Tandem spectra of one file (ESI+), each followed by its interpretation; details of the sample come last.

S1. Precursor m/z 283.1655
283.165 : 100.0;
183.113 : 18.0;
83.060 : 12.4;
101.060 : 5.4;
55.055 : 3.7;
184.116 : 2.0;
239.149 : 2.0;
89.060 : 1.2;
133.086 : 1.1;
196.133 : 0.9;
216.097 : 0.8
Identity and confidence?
Best ion formula, uncertain: C14H23N2O4+. A better scan would help confirm this. (p = 0.83). Retention time: 0.9 min.
Peak assignments: 55.055 C4H7+; 83.060 C4H7N2+; 101.060 C5H9O2+; 183.113 C9H15N2O2+; 196.133 C11H18NO2+ (loss of C3H5NO2); 283.165 C14H23N2O4+ precursor

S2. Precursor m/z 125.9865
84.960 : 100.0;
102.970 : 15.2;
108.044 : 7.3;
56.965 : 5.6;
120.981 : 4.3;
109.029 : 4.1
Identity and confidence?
Likely calcium adduct ion: CaC3H4NO2+. (p = 0.65). Retention time: 1.2 min.

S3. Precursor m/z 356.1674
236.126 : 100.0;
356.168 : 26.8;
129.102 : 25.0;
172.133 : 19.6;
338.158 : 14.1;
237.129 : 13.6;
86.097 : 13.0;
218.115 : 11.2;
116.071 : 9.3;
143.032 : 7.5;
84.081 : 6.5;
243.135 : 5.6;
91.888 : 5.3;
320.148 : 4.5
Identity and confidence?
Best ion formula, uncertain: C15H27NNaO7+. A better scan would help confirm this. (p = 0.70). Retention time: 0.9 min.
Peak assignments: 84.081 C5H10N+; 86.097 C5H12N+; 116.071 C5H10NO2+; 143.032 C4H8NaO4+; 172.133 C9H18NO2+; 218.115 C11H17NNaO2+; 236.126 C11H19NNaO3+; 338.158 C15H25NNaO6+ (loss of H2O); 356.168 C15H27NNaO7+ precursor

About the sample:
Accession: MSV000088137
